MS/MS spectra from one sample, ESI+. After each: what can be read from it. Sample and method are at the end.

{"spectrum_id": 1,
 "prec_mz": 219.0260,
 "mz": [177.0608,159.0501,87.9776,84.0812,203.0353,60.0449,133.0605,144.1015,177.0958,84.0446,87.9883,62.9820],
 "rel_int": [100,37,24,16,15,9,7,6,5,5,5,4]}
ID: Low-mass fragments fit 60.0449 C2H6NO+. Formula: undetermined. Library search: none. It comes off at 29 s. CE 40.

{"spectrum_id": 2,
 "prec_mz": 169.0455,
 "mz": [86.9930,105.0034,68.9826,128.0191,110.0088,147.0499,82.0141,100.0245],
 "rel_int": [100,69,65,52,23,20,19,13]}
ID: Likely magnesium adduct ion: MgC5H9N2O3+. Confidence 0.87. It comes off at 24 s. CE 40.

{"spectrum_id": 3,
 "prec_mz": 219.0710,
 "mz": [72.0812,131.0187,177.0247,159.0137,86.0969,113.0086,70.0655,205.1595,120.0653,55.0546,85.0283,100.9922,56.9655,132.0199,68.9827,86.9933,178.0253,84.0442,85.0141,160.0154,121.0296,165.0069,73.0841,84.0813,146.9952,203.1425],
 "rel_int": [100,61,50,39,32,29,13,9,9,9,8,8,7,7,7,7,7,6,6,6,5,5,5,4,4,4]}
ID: Neutral losses: C3H6 to 177.0247. Low-mass fragments fit 120.0653 C4H10NO3+. Formula: undetermined. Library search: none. The spectrum may be mixed. It comes off at 45 s. CE 40.

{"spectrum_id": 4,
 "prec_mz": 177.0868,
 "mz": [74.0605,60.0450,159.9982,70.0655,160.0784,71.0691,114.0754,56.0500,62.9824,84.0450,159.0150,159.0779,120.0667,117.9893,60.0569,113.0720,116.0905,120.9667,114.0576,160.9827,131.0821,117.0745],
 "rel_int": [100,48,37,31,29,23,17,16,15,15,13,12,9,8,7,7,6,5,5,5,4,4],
 "ion": ["C3H8NO+","C2H6NO+","","C4H8N+","","","","C3H6N+","","C4H6NO+","","","","","","C5H9N2O+","","","","","C5H11N2O2+",""]}
ID: Best ion formula, uncertain: C6H13N2O4+. Likely class: Carboxylic acids and derivatives. Confidence 0.80. The spectrum may be mixed. It comes off at 30 s. CE 40.
Possible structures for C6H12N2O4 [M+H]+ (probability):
  Glycyl-dl-threonine, CC(O)C(NC(=O)CN)C(=O)O, p=0.21
  Ethylenediaminediacetic acid, O=C(O)CNCCNCC(=O)O, p=0.06
  3-hydroxy-2-(methylcarbamoylamino)butanoic acid, CNC(=O)NC(C(=O)O)C(C)O, p=0.04
  none of these, p=0.69

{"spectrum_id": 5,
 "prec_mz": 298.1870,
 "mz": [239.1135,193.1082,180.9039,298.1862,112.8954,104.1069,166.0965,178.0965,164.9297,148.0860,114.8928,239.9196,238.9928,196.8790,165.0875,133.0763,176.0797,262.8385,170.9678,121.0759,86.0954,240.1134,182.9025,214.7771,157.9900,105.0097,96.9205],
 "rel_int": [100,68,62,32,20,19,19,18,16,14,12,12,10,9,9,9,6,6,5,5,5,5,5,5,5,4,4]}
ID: Neutral losses: C3H9N to 239.1135. Low-mass fragments fit 133.0763 C8H9N2+, 121.0759 C7H9N2+, 104.1069 C5H14NO+. Possible markers: 104.1069 (choline). Formula: undetermined. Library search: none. It comes off at 27 s. CE 40.

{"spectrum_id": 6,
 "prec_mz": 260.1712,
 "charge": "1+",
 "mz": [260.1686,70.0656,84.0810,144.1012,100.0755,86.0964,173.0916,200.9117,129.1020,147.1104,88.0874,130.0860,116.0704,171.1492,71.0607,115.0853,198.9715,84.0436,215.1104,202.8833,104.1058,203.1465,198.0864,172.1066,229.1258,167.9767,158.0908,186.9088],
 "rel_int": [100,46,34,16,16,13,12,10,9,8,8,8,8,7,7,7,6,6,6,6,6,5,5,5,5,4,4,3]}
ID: Low-mass fragments fit 173.0916 C7H13N2O3+, 100.0755 C5H10NO+, 88.0874 C3H10N3+, 71.0607 C3H7N2+. Candidate ion formulas, none certain: C10H22N5O3+ (score 0.23, explains 80%). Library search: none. The spectrum may be mixed. It comes off at 31 s. CE 40.

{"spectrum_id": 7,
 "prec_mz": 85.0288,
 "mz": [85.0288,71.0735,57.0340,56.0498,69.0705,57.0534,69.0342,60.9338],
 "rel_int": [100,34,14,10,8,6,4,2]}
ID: Neutral losses: CO to 57.0340. Low-mass fragments fit 57.0340 C3H5O+. Formula: undetermined. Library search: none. The spectrum may be mixed. It comes off at 32 s. CE 40.

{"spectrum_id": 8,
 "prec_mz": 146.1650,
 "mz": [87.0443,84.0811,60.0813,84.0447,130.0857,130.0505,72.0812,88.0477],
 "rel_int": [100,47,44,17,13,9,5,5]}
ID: Composition C7H20N3+; not identified further. Much of the strong signal is not assigned to this ion. The spectrum may be mixed. It comes off at 30 s. CE 40.

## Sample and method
Species: Homo sapiens
Instrument: Thermo Q Exactive HF-X Orbitrap
Sample metadata: material: gastric cancer cells; genotype: ESRP1 knockdown (shRNA); method: positive ion mode; strain: SNU-668 Erastin-resistant; sample source: siESRP1_1; chromatography: Reversed phase; ACQUITY UPLC HSS T3 (100 x 2.1 mm, 1.8 µm)
Project: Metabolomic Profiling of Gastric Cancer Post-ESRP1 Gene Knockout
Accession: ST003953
